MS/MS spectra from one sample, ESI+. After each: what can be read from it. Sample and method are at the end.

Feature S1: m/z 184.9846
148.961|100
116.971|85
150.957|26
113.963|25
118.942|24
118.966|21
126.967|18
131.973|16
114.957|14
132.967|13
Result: Reads as inorganic or metal-containing ion. Observed at 795 s.

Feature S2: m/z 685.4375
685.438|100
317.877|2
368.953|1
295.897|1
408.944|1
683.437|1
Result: Best ion formula, uncertain: C42H63NaO4P+. This ion alone may not settle the call. Observed at 704 s.

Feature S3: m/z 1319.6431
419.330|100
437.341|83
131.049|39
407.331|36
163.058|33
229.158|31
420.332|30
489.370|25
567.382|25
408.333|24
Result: Best ion formula, uncertain: C67H99O26+. Observed at 394 s.
Peak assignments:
m/z 131.049 C9H7O+
m/z 229.158 C16H21O+
m/z 407.331 C29H43O+
m/z 419.330 C30H43O+
m/z 437.341 C30H45O2+
m/z 489.370 C34H49O2+

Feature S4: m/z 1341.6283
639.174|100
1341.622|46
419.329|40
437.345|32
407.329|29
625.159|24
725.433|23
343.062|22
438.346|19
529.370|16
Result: Best ion formula, uncertain: C67H98NaO26+. This ion alone may not settle the call. Observed at 393 s.

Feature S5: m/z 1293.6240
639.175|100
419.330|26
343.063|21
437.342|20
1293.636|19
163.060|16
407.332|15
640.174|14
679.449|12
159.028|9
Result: Best ion formula, uncertain: C63H98NaO26+. This ion alone may not settle the call. Some main peaks are unassigned, so the spectrum may be mixed. Observed at 388 s.

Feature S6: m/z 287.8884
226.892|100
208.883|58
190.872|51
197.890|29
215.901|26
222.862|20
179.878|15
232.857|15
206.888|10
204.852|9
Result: Reads as inorganic or metal-containing ion. Observed at 800 s.

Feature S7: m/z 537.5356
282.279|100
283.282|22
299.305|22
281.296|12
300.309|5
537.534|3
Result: [M+H]+ of C34H68N2O2; a weak lead is N-[2-(hexadecanoylamino)ethyl]hexadecanamide, CCCCCCCCCCCCCCCC(=O)NCCNC(=O)CCCCCCCCCCCCCCC or something close to it. Likely class: Fatty Acyls. Observed at 719 s.
Structure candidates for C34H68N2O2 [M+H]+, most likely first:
N-[2-(hexadecanoylamino)ethyl]hexadecanamide, CCCCCCCCCCCCCCCC(=O)NCCNC(=O)CCCCCCCCCCCCCCC 68%
not listed 32%
Peak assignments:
m/z 282.279 C18H36NO+
m/z 299.305 C18H39N2O+
m/z 537.534 C34H69N2O2+ precursor

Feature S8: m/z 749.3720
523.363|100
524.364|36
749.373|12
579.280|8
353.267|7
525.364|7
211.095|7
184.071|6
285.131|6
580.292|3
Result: A weak lead: SQDG 25:1;O2, C34H62O14S, [M+Na]+. This ion alone may not settle the call. Observed at 446 s.
Peak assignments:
m/z 211.095 C11H15O4+
m/z 525.364 C26H53O10+
m/z 749.373 C34H62NaO14S+ precursor

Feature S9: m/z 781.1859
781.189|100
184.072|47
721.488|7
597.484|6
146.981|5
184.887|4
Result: Reads as siloxane background ion. This scan alone may not settle the call. Observed at 628 s.

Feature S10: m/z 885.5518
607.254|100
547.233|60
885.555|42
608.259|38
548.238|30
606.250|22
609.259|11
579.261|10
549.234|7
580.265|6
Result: Ion C55H73N4O6+, likely [M+H]+ of C55H72N4O6; structure open. Observed at 773 s.
Structure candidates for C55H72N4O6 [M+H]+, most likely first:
C=CC1=C(C)C2=NC1=CC1=NC(=C(CC)C1=CO)C=c1[nH]c3c(c1C)C(=O)C(C(=O)OC)C=3C1=NC(=C2)C(C)C1CCC(=O)OCC=C(C)CCCC(C)CCCC(C)CCCC(C)C 30%
C=CC1=C(C)C2=NC1=CC1=NC(=CC3=NC4=C(C5=NC(=C2)C(C)C5CCC(=O)OCC=C(C)CCCC(C)CCCC(C)CCCC(C)C)C(O)(C(=O)OC)C(=O)C4=C3C)C(CC)=C1C 7%
C=CC1=C2C=C3N=C(C=c4[nH]c5c(c4C)C(=O)C(C(=O)OC)C=5C4=NC(=CC(=N2)C1=CO)C(C)C4CCC(=O)OCC=C(C)CCCC(C)CCCC(C)CCCC(C)C)C(CC)=C3C 4%
not listed 59%
Peak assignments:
m/z 547.233 C33H31N4O4+
m/z 549.234 C34H33N2O5+
m/z 579.261 C34H35N4O5+
m/z 580.265 C36H38NO6+
m/z 607.254 C35H35N4O6+
m/z 885.555 C55H73N4O6+ precursor

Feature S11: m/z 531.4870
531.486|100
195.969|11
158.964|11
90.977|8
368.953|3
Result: Best ion formula, uncertain: C32H64N2NaO2+. This ion alone may not settle the call. Observed at 670 s.

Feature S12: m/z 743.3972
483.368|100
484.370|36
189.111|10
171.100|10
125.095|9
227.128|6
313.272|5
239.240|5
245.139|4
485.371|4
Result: A weak lead: PI 25:1;O2, C34H63O15P, [M+H]+. Observed at 435 s.
Peak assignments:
m/z 125.095 C8H13O+
m/z 171.100 C9H15O3+
m/z 189.111 C9H17O4+
m/z 227.128 C12H19O4+
m/z 313.272 C19H37O3+
m/z 483.368 C28H51O6+

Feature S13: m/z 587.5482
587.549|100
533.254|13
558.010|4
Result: Composition C36H72N2NaO2+; not identified further. This ion alone may not settle the call. Observed at 532 s.

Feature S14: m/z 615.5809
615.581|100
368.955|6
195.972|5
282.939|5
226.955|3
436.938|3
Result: Reads as inorganic or metal-containing ion. Observed at 713 s.

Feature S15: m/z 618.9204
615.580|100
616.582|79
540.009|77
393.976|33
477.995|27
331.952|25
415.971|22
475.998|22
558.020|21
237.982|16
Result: Reads as inorganic or metal-containing ion. This scan alone may not settle the call. Observed at 736 s.

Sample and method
Source given for the study: food metagenome
Acquired on: maXis
Preparation in this study: Ethanol extraction (FoodOmics protocol); C18 reversed-phase UHPLC; Bruker maXis Impact qTOF, positive polarity, MS and MS/MS.
Sample: material: Black tea; extract: ethanol; method: C18 reversed-phase UHPLC, maXis Impact, positive mode
Title: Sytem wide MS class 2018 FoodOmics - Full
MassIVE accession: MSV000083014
